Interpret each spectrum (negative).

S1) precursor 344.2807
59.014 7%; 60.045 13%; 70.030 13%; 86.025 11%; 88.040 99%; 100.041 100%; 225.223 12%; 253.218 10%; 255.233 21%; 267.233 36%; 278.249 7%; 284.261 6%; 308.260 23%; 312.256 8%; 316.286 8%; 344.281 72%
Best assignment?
Likely formula C19H39NO4 ([M-H]-, ion C19H38NO4-). CE 27.5.
Annotated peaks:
  59.014: C2H3O2-
  60.045: C2H6NO-
  70.030: C3H4NO-
  86.025: C3H4NO2-
  88.040: C3H6NO2-
  100.041: C4H6NO2-
  225.223: C15H29O-
  253.218: C16H29O2-
  255.233: C16H31O2-
  267.233: C17H31O2-
  278.249: C18H32NO-
  284.261: C17H34NO2-
  308.260: C19H34NO2-
  312.256: C18H34NO3-
  316.286: C18H38NO3-
  344.281: precursor
Ranked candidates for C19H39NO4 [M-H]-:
  N-[(2S,3S,4R)-1,3,4-trihydroxyoctadecan-2-yl]formamide, CCCCCCCCCCCCCCC(O)C(O)C(CO)NC=O: 0.30
  3-amino-2,4,5-trihydroxynonadecanal, CCCCCCCCCCCCCCC(O)C(O)C(N)C(O)C=O: 0.04
  not listed: 0.66

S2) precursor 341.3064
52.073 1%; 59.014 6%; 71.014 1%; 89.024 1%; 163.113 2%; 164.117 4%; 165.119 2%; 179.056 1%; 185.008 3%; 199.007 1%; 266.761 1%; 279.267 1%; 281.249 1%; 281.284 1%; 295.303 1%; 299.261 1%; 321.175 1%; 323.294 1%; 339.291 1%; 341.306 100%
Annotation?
Ion formula C21H41O3-; adduct and structure open. CE 27.5.

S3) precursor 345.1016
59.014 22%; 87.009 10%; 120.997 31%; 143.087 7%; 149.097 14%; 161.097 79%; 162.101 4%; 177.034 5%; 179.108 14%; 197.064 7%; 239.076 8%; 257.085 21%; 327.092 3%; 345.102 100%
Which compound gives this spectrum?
Tentative composition C15H21O7S-. CE 27.5.
Annotated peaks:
  59.014: C2H3O2-
  87.009: C3H3O3-
  120.997: C3H5O3S-
  143.087: C11H11-
  149.097: C10H13O-
  161.097: C11H13O-
  179.108: C11H15O2-
  197.064: C10H13O2S-
  239.076: C12H15O3S-
  257.085: C12H17O4S-
  327.092: C15H19O6S-
  345.102: precursor

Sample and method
Species named by the depositors: Phyllostachys edulis
Acquired on: Q Exactive
Project: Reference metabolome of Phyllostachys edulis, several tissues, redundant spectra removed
